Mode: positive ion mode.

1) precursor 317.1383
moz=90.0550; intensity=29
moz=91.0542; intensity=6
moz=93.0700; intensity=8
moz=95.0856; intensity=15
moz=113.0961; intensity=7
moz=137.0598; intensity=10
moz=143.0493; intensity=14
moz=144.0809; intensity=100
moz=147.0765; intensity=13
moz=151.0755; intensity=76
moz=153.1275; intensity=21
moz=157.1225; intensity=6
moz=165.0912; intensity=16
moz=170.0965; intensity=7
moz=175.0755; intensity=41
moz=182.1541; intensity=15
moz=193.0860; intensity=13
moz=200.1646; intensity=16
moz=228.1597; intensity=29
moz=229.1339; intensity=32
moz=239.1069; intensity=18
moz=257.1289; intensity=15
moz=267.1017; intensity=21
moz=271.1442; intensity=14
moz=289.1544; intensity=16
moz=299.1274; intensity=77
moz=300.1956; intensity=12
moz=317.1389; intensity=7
C18H21O5+; most likely C18H20O5 as [M+H]+. No structure assigned. Confidence 0.78. RT 439 s.
Fragment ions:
- 91.0542 C7H7+
- 93.0700 C7H9+
- 95.0856 C7H11+
- 113.0961 C7H13O+
- 137.0598 C8H9O2+
- 143.0493 C10H7O+
- 151.0755 C9H11O2+
- 153.1275 C10H17O+
- 165.0912 C10H13O2+
- 175.0755 C11H11O2+
- 193.0860 C11H13O3+
- 239.1069 C16H15O2+ (loss of C2H6O3)
- 267.1017 C17H15O3+ (loss of CH6O2)
- 299.1274 C18H19O4+ (loss of H2O)
- 317.1389 precursor

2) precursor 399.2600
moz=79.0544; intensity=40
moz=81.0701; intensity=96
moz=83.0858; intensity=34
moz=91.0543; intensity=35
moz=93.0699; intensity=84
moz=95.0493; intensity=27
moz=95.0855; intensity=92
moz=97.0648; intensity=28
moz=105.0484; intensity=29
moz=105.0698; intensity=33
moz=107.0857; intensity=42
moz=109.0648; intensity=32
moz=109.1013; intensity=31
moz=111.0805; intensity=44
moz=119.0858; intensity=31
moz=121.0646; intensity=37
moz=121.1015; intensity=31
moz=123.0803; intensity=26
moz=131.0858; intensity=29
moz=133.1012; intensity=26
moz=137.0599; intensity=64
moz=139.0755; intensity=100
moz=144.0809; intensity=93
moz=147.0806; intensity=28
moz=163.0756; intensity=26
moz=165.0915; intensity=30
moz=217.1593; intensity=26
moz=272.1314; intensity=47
Low-mass fragments fit 144.0809 C10H10N+, 133.1012 C10H13+, 131.0858 C10H11+, 121.1015 C9H13+, 119.0858 C9H11+, 111.0805 C7H11O+, 109.1013 C8H13+, 109.0648 C7H9O+, 107.0857 C8H11+, 105.0698 C8H9+, 97.0648 C6H9O+, 95.0855 C7H11+, 95.0493 C6H7O+, 93.0699 C7H9+, 91.0543 C7H7+, 83.0858 C6H11+, 81.0701 C6H9+, 79.0544 C6H7+. Tentative formulas, best first: C19H35N4O5+ 0.32. RT 465 s.

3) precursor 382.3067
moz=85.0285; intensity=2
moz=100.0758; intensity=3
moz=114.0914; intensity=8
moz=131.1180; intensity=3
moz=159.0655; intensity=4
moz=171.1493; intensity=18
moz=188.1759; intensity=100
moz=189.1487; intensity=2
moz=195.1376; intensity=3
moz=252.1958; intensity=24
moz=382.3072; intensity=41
Ion formula probably C21H40N3O3+. Confidence 0.59. RT 423 s.
Fragment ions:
- 114.0914 C6H12NO+
- 171.1493 C9H19N2O+
- 188.1759 C9H22N3O+
- 252.1958 C15H26NO2+
- 382.3072 precursor

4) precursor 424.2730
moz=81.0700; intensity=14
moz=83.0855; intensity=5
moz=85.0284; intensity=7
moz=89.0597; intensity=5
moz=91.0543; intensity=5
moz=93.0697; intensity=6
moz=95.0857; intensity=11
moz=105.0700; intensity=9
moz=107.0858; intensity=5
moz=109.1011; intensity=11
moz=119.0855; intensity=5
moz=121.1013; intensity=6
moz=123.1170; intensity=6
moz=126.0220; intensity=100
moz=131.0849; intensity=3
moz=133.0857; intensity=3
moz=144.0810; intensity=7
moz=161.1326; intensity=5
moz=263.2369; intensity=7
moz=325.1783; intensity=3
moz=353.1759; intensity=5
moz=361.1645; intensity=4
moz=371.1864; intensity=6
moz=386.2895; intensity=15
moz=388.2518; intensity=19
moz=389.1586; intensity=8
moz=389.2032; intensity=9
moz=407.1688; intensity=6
Precursor loses 2 H2O to 388.2518. Low-mass fragments fit 161.1326 C12H17+, 144.0810 C10H10N+, 123.1170 C9H15+, 121.1013 C9H13+, 119.0855 C9H11+, 109.1011 C8H13+, 107.0858 C8H11+, 105.0700 C8H9+, 95.0857 C7H11+, 93.0697 C7H9+, 89.0597 C4H9O2+, 85.0284 C4H5O2+, 81.0700 C6H9+. Tentative formulas, best first: C20H42NO6S+ 0.19. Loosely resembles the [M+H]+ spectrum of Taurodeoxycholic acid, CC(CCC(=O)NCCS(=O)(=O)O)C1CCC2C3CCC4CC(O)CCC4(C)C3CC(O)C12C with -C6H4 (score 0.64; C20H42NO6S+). RT 423 s.

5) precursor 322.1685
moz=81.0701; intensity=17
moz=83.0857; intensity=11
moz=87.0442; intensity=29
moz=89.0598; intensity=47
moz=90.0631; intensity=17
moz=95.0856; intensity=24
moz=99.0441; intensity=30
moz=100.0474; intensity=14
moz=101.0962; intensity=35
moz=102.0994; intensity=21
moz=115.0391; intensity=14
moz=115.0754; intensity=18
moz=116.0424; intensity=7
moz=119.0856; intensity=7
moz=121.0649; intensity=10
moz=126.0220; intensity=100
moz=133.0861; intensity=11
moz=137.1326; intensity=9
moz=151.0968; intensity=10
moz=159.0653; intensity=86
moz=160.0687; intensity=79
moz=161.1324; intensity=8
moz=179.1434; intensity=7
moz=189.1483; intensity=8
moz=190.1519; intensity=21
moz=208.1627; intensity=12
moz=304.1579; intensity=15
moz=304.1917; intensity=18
Ion formula probably C14H28NO5S+. Confidence 0.57. RT 422 s.
Fragment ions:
- 81.0701 C6H9+
- 83.0857 C6H11+
- 87.0442 C4H7O2+
- 89.0598 C4H9O2+
- 95.0856 C7H11+
- 99.0441 C5H7O2+
- 101.0962 C6H13O+
- 115.0391 C5H7O3+
- 115.0754 C6H11O2+
- 119.0856 C9H11+
- 121.0649 C8H9O+
- 126.0220 C2H8NO3S+
- 133.0861 C6H13O3+
- 137.1326 C10H17+
- 151.0968 C6H15O4+
- 159.0653 C7H11O4+
- 161.1324 C12H17+
- 179.1434 C12H19O+
- 189.1483 C10H21O3+
- 304.1579 C14H26NO4S+ (loss of H2O)

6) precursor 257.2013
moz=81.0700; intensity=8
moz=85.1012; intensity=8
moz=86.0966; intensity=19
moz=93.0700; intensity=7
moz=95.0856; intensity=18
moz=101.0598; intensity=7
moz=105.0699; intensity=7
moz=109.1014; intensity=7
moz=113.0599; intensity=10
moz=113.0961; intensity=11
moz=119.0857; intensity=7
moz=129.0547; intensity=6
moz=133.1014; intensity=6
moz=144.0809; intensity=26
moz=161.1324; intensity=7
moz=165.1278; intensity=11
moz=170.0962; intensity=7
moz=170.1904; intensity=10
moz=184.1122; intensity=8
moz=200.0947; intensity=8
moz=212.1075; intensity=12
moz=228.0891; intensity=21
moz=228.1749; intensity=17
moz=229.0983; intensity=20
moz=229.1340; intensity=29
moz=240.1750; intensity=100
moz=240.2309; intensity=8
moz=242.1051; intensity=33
Precursor loses NH3 to 240.1750. Low-mass fragments fit 170.0962 C12H12N+, 161.1324 C12H17+, 144.0809 C10H10N+, 133.1014 C10H13+, 119.0857 C9H11+, 109.1014 C8H13+, 105.0699 C8H9+, 95.0856 C7H11+, 93.0700 C7H9+, 86.0966 C5H12N+, 85.1012 C6H13+, 81.0700 C6H9+. RT 437 s.

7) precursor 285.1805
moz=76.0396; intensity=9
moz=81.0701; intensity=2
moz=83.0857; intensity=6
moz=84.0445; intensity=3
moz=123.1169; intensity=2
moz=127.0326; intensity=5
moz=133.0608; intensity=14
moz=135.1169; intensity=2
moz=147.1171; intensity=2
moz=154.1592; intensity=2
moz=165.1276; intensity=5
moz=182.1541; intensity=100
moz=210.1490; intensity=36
C14H25N2O4+; most likely C14H24N2O4 as [M+H]+. No structure assigned. Likely class: Carboxylic acids and derivatives. Confidence 0.70. RT 469 s.
Fragment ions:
- 76.0396 C2H6NO2+
- 83.0857 C6H11+
- 133.0608 C4H9N2O3+
- 165.1276 C11H17O+
- 182.1541 C11H20NO+
- 210.1490 C12H20NO2+ (loss of C2H5NO2)

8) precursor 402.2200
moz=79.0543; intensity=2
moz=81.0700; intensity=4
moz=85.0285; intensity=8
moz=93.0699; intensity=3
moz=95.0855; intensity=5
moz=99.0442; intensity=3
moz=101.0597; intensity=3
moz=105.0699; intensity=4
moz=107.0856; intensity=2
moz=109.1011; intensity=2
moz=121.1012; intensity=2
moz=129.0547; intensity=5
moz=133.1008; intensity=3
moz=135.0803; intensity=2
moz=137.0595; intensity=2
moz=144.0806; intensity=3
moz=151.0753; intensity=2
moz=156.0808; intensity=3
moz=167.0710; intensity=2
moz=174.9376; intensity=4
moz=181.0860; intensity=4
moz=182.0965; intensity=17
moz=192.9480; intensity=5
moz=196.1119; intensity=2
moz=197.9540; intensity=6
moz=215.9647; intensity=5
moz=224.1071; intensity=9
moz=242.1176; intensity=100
Low-mass fragments fit 129.0547 C6H9O3+, 85.0285 C4H5O2+. RT 459 s.

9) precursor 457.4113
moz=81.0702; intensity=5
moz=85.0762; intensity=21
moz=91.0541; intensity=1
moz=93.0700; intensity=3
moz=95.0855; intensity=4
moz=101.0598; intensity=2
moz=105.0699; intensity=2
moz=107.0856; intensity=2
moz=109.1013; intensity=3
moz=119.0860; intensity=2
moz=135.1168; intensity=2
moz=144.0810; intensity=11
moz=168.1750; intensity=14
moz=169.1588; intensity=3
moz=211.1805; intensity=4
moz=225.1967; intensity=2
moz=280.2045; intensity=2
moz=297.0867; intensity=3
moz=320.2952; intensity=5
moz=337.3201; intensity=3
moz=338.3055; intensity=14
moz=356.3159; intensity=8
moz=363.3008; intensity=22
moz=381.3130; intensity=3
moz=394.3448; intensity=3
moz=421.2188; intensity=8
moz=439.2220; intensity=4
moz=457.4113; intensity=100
Low-mass fragments fit 169.1588 C11H21O+, 168.1750 C11H22N+, 144.0810 C10H10N+, 135.1168 C10H15+, 119.0860 C9H11+, 109.1013 C8H13+, 107.0856 C8H11+, 105.0699 C8H9+, 101.0598 C5H9O2+, 95.0855 C7H11+, 93.0700 C7H9+, 91.0541 C7H7+, 85.0762 C4H9N2+, 81.0702 C6H9+. Tentative formulas, best first: C25H53N4O3+ 0.09. RT 436 s.

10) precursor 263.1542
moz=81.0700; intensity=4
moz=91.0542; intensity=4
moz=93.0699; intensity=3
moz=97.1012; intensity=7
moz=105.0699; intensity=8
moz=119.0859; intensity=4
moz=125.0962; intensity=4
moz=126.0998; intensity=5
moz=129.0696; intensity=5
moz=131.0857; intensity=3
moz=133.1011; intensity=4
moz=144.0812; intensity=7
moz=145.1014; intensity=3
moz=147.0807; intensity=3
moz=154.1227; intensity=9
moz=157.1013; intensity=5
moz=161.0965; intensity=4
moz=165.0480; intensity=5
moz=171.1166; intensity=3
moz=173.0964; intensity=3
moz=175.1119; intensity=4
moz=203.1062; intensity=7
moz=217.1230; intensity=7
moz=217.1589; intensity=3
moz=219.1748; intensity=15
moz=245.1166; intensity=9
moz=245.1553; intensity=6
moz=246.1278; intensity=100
C18H19N2+; most likely C18H18N2 as [M+H]+. No structure assigned. Confidence 0.83. RT 426 s.
Fragment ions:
- 81.0700 C6H9+
- 97.1012 C7H13+
- 105.0699 C8H9+
- 119.0859 C9H11+
- 129.0696 C10H9+
- 133.1011 C10H13+
- 144.0812 C10H10N+
- 157.1013 C12H13+
- 246.1278 C18H16N+ (loss of NH3)

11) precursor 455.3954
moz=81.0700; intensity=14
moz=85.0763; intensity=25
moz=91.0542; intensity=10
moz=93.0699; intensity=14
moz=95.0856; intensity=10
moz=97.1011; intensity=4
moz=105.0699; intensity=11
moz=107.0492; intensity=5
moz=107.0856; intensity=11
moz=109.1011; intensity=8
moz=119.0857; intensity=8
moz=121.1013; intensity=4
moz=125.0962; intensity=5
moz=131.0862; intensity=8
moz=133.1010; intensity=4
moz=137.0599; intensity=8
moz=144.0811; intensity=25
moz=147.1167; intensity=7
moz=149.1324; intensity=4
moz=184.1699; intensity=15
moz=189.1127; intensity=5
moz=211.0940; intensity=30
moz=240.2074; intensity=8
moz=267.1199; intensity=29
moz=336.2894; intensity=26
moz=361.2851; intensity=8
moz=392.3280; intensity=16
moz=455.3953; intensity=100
Low-mass fragments fit 149.1324 C11H17+, 147.1167 C11H15+, 144.0811 C10H10N+, 133.1010 C10H13+, 131.0862 C10H11+, 125.0962 C8H13O+, 121.1013 C9H13+, 119.0857 C9H11+, 109.1011 C8H13+, 107.0856 C8H11+, 107.0492 C7H7O+, 105.0699 C8H9+, 97.1011 C7H13+, 95.0856 C7H11+, 93.0699 C7H9+, 91.0542 C7H7+, 85.0763 C4H9N2+, 81.0700 C6H9+. RT 470 s.

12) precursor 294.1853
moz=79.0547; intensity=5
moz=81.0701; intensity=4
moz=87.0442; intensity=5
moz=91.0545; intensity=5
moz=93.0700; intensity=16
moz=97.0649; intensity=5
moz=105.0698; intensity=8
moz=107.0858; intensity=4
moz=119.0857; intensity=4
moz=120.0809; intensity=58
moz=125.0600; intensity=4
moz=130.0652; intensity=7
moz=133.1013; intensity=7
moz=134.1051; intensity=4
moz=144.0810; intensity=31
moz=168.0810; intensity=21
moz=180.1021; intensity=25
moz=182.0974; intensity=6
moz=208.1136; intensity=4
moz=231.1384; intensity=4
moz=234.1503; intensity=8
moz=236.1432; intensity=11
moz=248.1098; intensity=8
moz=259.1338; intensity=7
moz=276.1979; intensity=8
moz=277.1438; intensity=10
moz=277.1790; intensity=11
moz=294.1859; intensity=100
Ion formula probably C20H24NO+. Confidence 0.83. RT 429 s.
Fragment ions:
- 79.0547 C6H7+
- 81.0701 C6H9+
- 91.0545 C7H7+
- 93.0700 C7H9+
- 97.0649 C6H9O+
- 105.0698 C8H9+
- 107.0858 C8H11+
- 119.0857 C9H11+
- 120.0809 C8H10N+
- 130.0652 C9H8N+
- 133.1013 C10H13+
- 144.0810 C10H10N+
- 168.0810 C12H10N+
- 182.0974 C13H12N+
- 236.1432 C17H18N+ (loss of C3H6O)
- 294.1859 precursor

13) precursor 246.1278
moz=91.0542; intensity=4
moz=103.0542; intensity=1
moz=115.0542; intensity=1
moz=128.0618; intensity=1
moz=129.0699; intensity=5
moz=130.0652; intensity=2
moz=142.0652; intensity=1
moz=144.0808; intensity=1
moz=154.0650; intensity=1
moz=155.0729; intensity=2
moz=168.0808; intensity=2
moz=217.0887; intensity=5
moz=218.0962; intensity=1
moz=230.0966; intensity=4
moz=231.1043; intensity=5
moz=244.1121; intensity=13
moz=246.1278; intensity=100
C18H16N+; most likely C18H15N as [M+H]+. No structure assigned. Confidence 0.70. RT 458 s.
Candidates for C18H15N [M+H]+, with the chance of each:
- 1-phenyl-4,9-dihydro-3H-carbazole, C1=C(c2ccccc2)c2[nH]c3ccccc3c2CC1, p=0.16
- 2-phenyl-4,9-dihydro-3H-carbazole, C1=C(c2ccccc2)CCc2c1[nH]c1ccccc21, p=0.04
- 3-phenyl-2,9-dihydro-1H-carbazole, C1=C(c2ccccc2)CCc2[nH]c3ccccc3c21, p=0.04
- none of these, p=0.76
Fragment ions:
- 91.0542 C7H7+
- 103.0542 C8H7+
- 115.0542 C9H7+
- 129.0699 C10H9+
- 130.0652 C9H8N+
- 144.0808 C10H10N+
- 154.0650 C11H8N+ (loss of C7H8)
- 155.0729 C11H9N+•
- 168.0808 C12H10N+ (loss of C6H6)
- 217.0887 C16H11N+•
- 218.0962 C16H12N+ (loss of C2H4)
- 230.0966 C17H12N+ (loss of CH4)
- 231.1043 C17H13N+•
- 246.1278 precursor

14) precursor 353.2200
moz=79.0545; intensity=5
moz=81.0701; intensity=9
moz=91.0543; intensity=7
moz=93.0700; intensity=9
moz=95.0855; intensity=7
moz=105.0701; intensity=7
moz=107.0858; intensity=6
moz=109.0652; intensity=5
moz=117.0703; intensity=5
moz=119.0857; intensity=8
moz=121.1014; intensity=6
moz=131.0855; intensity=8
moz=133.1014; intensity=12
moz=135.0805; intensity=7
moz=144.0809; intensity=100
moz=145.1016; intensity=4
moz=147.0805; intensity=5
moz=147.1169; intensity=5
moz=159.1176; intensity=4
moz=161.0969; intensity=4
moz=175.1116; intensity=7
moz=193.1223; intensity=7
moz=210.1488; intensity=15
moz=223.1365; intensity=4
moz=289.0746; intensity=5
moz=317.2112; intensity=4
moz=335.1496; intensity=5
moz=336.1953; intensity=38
Ion formula probably C20H30N2NaO2+. Confidence 0.58. RT 422 s.
Candidates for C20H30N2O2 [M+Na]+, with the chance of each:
- 3-hydroxydecanoyl tryptamine, CCCCCCCC(O)CC(=O)NCCc1c[nH]c2ccccc12 (in silico), p=0.11
- none of these, p=0.89
Fragment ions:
- 79.0545 C6H7+
- 81.0701 C6H9+
- 91.0543 C7H7+
- 93.0700 C7H9+
- 95.0855 C7H11+
- 105.0701 C8H9+
- 107.0858 C8H11+
- 109.0652 C7H9O+
- 117.0703 C9H9+
- 119.0857 C9H11+
- 121.1014 C9H13+
- 131.0855 C10H11+
- 133.1014 C10H13+
- 135.0805 C9H11O+
- 144.0809 C10H10N+
- 145.1016 C11H13+
- 147.0805 C10H11O+
- 147.1169 C11H15+
- 159.1176 C12H15+
- 161.0969 C11H13O+
- 175.1116 C12H15O+
- 193.1223 C12H17O2+
- 210.1488 C12H20NO2+
- 336.1953 C20H27NNaO2+ (loss of NH3)

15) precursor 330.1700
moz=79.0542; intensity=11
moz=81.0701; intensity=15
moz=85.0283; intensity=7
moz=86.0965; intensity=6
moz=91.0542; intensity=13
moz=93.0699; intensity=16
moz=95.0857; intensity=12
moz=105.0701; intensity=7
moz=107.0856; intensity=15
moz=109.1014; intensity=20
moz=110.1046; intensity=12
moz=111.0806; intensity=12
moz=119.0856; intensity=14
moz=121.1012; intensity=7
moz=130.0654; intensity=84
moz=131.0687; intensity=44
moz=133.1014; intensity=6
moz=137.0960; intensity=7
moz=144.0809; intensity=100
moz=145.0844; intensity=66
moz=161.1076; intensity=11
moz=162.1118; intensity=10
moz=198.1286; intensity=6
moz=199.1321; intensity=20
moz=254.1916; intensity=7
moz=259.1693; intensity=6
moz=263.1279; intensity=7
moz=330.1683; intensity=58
Low-mass fragments fit 161.1076 C10H13N2+, 144.0809 C10H10N+, 133.1014 C10H13+, 130.0654 C9H8N+, 121.1012 C9H13+, 119.0856 C9H11+, 111.0806 C7H11O+, 109.1014 C8H13+, 107.0856 C8H11+, 105.0701 C8H9+, 95.0857 C7H11+, 93.0699 C7H9+, 91.0542 C7H7+, 86.0965 C5H12N+, 85.0283 C4H5O2+, 81.0701 C6H9+, 79.0542 C6H7+. RT 466 s.

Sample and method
Source given for the study: environmental samples
Acquired on: Q Exactive
Material: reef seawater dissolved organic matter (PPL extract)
Setting: coral reef, Moorea
Extract: solid-phase extraction (PPL)
Title: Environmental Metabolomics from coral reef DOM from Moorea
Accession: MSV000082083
